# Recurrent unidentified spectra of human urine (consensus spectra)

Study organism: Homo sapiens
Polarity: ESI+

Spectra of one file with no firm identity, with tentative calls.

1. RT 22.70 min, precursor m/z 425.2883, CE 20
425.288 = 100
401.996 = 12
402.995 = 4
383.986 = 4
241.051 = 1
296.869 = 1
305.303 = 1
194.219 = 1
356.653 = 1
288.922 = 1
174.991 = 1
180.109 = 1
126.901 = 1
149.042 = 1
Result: Ion formula probably C22H42NaO6+. This scan alone may not settle the call.

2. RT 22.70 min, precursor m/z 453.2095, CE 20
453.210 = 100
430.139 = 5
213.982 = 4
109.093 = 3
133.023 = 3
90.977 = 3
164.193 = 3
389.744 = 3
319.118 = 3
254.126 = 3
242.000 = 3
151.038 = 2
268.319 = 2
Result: The ion is C18H38KO10+. This ion alone may not settle the call.

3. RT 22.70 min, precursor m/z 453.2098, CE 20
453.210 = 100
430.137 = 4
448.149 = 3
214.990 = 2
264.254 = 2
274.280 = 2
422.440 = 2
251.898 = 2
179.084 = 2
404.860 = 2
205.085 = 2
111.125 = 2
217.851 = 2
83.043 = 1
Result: The ion is C18H38KO10+. This ion alone may not settle the call.

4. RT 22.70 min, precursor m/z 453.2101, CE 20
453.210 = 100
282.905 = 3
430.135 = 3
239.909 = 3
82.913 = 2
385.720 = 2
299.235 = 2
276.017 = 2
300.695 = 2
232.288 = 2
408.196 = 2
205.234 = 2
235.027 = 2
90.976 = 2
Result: The ion is C18H38KO10+. This ion alone may not settle the call.

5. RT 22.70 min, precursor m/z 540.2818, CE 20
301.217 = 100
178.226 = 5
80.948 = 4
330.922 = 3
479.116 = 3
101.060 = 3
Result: Likely formula C27H38O10 ([M+NH4]+, ion C27H42NO10+). Likely class: Prenol lipids. This scan alone may not settle the call.
Fragment ions: 301.217 = C20H29O2+

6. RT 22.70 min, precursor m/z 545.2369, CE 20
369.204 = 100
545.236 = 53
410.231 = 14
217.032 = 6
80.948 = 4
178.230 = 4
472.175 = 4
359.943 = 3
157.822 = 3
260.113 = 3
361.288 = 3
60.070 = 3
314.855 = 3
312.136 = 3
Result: Ion formula probably C27H38NaO10+.
Fragment ions: 545.236 = C27H38NaO10+ precursor | 410.231 = C22H34O7+• | 369.204 = C21H30NaO4+ | 217.032 = C6H10NaO7+

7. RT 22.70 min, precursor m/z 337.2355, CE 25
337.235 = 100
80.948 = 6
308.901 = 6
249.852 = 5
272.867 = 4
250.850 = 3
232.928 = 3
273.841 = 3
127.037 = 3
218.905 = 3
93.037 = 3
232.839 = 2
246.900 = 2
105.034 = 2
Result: The ion is C18H34NaO4+. This scan alone may not settle the call.

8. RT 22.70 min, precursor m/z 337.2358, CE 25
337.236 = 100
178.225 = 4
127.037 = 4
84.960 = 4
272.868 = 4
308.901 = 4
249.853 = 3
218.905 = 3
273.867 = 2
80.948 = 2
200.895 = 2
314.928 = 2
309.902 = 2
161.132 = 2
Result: The ion is C18H34NaO4+. This scan alone may not settle the call.

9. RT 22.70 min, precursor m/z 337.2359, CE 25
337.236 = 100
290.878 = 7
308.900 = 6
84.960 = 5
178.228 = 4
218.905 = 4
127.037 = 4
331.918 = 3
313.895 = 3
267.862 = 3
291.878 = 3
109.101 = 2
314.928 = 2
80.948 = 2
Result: Ion formula probably C18H34NaO4+. This scan alone may not settle the call.

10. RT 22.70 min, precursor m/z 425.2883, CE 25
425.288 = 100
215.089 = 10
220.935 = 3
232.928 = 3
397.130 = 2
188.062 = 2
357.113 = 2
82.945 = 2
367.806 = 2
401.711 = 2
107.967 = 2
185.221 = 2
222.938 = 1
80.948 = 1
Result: Ion formula probably C22H42NaO6+. This scan alone may not settle the call.

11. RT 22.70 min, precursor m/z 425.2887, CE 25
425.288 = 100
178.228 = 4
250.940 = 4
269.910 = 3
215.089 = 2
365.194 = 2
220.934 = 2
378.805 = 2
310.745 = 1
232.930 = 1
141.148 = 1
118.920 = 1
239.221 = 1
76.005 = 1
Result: Ion formula probably C22H42NaO6+. This scan alone may not settle the call.

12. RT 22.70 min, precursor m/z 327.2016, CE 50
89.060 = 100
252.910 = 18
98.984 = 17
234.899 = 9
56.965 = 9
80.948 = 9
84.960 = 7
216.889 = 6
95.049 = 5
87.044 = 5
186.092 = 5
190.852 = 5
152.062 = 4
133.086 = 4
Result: [M+H]+ of C14H30O8; best candidate, uncertain: heptaethylene glycol, OCCOCCOCCOCCOCCOCCOCCO. This scan alone may not settle the call.
Fragment ions: 95.049 = C6H7O+ | 89.060 = C4H9O2+ | 87.044 = C4H7O2+
Ranked candidates for C14H30O8 [M+H]+: heptaethylene glycol, OCCOCCOCCOCCOCCOCCOCCO (0.59) | something else (0.41)

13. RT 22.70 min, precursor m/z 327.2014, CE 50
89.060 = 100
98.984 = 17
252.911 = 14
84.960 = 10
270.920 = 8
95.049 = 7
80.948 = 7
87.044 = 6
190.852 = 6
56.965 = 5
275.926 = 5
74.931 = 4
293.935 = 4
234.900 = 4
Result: [M+H]+ of C14H30O8; best candidate, uncertain: heptaethylene glycol, OCCOCCOCCOCCOCCOCCOCCO. This scan alone may not settle the call.
Fragment ions: 95.049 = C6H7O+ | 89.060 = C4H9O2+ | 87.044 = C4H7O2+
Ranked candidates for C14H30O8 [M+H]+: heptaethylene glycol, OCCOCCOCCOCCOCCOCCOCCO (0.59) | something else (0.41)

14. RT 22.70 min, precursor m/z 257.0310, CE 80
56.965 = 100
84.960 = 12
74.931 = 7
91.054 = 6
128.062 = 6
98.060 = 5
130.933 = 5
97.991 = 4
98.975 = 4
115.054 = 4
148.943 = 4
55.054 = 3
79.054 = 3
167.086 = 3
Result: Reads as inorganic or metal-containing ion.

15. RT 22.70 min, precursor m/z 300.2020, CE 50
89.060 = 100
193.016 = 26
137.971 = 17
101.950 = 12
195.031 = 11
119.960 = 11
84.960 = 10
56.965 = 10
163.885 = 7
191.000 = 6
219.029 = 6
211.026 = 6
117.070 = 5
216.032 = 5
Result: [M+NH4]+ of C12H26O7; best candidate, uncertain: Hexaethylene glycol, OCCOCCOCCOCCOCCOCCO. Likely class: Organooxygen compounds.
Fragment ions: 117.070 = C9H9+ | 89.060 = C4H9O2+
Ranked candidates for C12H26O7 [M+NH4]+: Hexaethylene glycol, OCCOCCOCCOCCOCCOCCO (0.60) | something else (0.40)

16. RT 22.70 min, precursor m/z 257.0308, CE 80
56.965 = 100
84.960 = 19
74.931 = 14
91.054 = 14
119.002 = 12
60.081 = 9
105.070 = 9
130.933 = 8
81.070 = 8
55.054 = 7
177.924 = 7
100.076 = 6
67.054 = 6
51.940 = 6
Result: Reads as inorganic or metal-containing ion.

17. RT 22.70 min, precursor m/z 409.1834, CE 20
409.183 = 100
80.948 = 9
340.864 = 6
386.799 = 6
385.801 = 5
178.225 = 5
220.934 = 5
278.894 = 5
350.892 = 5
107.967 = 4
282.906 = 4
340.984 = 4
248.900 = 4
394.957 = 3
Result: Ion formula probably C16H34KO9+. This ion alone may not settle the call.

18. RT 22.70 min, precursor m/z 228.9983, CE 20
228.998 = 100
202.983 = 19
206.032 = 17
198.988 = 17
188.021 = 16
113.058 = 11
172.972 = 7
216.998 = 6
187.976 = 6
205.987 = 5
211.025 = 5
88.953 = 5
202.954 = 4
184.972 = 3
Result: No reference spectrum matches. Formula: undetermined. Mass differences fit CH2O to 198.988.

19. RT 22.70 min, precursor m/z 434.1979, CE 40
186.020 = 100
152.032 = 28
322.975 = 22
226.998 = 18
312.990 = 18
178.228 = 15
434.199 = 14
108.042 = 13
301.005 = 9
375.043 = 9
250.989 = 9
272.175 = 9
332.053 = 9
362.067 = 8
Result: Ion formula probably C21H33NNaO5S+. Likely class: Carboxylic acids and derivatives.
Fragment ions: 434.199 = C21H33NNaO5S+ precursor | 152.032 = C5H7NNaO3+ | 108.042 = C4H7NNaO+

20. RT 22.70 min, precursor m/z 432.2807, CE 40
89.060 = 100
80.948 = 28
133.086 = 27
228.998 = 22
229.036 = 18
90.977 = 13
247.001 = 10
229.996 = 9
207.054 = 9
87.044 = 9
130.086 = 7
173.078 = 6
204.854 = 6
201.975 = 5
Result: [M+NH4]+ of C18H38O10, probably Nonaethylene glycol, OCCOCCOCCOCCOCCOCCOCCOCCOCCO. Likely class: Organooxygen compounds.
Fragment ions: 133.086 = C6H13O3+ (*CCOCCOCCO) | 89.060 = C4H9O2+ (*CCOCCO) | 87.044 = C4H7O2+
Ranked candidates for C18H38O10 [M+NH4]+: Nonaethylene glycol, OCCOCCOCCOCCOCCOCCOCCOCCOCCO (0.73) | something else (0.27)

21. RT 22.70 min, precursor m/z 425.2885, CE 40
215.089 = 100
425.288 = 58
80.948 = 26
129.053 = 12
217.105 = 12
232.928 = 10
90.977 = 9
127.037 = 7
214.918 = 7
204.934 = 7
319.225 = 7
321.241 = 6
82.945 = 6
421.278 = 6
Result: Ion formula probably C22H42NaO6+. This scan alone may not settle the call.
Fragment ions: 425.288 = C22H42NaO6+ precursor | 321.241 = C18H34NaO3+ | 319.225 = C18H32NaO3+ | 217.105 = C8H18NaO5+ | 215.089 = C8H16NaO5+ | 129.053 = C4H10NaO3+ | 127.037 = C4H8NaO3+

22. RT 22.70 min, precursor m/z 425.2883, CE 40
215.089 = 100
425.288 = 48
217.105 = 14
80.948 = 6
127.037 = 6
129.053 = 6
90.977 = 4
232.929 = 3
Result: Ion formula probably C22H42NaO6+. This scan alone may not settle the call.
Fragment ions: 425.288 = C22H42NaO6+ precursor | 217.105 = C8H18NaO5+ | 215.089 = C8H16NaO5+ | 129.053 = C4H10NaO3+ | 127.037 = C4H8NaO3+

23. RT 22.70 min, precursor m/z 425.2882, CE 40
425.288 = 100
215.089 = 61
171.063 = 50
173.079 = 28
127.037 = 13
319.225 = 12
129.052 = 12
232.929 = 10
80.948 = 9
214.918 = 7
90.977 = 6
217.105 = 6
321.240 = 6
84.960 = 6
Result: Ion formula probably C22H42NaO6+.
Fragment ions: 425.288 = C22H42NaO6+ precursor | 321.240 = C18H34NaO3+ | 319.225 = C18H32NaO3+ | 217.105 = C8H18NaO5+ | 215.089 = C8H16NaO5+ | 173.079 = C6H14NaO4+ | 171.063 = C6H12NaO4+ | 129.052 = C4H10NaO3+ | 127.037 = C4H8NaO3+

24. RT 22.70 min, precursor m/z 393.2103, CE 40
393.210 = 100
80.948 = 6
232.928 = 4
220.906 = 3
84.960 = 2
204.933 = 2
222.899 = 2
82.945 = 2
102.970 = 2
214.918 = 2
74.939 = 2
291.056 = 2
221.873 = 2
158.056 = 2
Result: The ion is C16H34NaO9+. This ion alone may not settle the call.

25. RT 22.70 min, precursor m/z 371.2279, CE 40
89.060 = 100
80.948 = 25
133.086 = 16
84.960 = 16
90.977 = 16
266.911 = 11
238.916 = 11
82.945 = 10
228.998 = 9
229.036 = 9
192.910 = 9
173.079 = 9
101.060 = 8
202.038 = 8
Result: [M+H]+ of C16H34O9; best candidate, uncertain: Octaethylene glycol, OCCOCCOCCOCCOCCOCCOCCOCCO.
Fragment ions: 133.086 = C6H13O3+ | 101.060 = C5H9O2+ | 89.060 = C4H9O2+
Ranked candidates for C16H34O9 [M+H]+: Octaethylene glycol, OCCOCCOCCOCCOCCOCCOCCOCCO (0.66) | something else (0.34)

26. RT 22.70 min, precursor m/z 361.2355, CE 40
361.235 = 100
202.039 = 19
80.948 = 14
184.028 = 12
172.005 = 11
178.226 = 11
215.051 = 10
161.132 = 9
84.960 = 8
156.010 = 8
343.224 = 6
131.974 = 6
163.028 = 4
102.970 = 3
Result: Ion formula probably C20H34NaO4+.

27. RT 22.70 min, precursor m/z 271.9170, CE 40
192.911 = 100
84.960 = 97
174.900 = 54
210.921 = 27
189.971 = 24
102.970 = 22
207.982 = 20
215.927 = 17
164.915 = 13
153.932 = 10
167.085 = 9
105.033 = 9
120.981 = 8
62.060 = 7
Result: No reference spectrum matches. Formula: undetermined. Low-mass fragments fit 62.060 C2H8NO+.

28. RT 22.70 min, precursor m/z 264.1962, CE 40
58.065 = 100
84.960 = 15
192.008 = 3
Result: [M+H]+ of C16H25NO2; best candidate, uncertain: Tramadol, COc1cccc(C2(O)CCCCC2CN(C)C)c1. This scan alone may not settle the call.
Fragment ions: 58.065 = C3H8N+
Ranked candidates for C16H25NO2 [M+H]+: Tramadol, COc1cccc(C2(O)CCCCC2CN(C)C)c1 (0.52) | CC1CCCC(CN(C)C)C1(O)c1cccc(O)c1 (0.11) | Desvenlafaxine, CN(C)CC(c1ccc(O)cc1)C1(O)CCCCC1 (0.10) | CC1CCC(CN(C)C)C(O)(c2cccc(O)c2)C1 (0.03) | something else (0.24)

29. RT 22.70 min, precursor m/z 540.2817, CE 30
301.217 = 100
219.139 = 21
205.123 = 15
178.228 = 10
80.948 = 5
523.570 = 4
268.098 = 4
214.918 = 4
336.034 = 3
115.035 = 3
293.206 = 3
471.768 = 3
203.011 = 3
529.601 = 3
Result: Likely formula C27H38O10 ([M+NH4]+, ion C27H42NO10+). Likely class: Prenol lipids. This scan alone may not settle the call.
Fragment ions: 301.217 = C20H29O2+ | 219.139 = C14H19O2+ | 205.123 = C13H17O2+
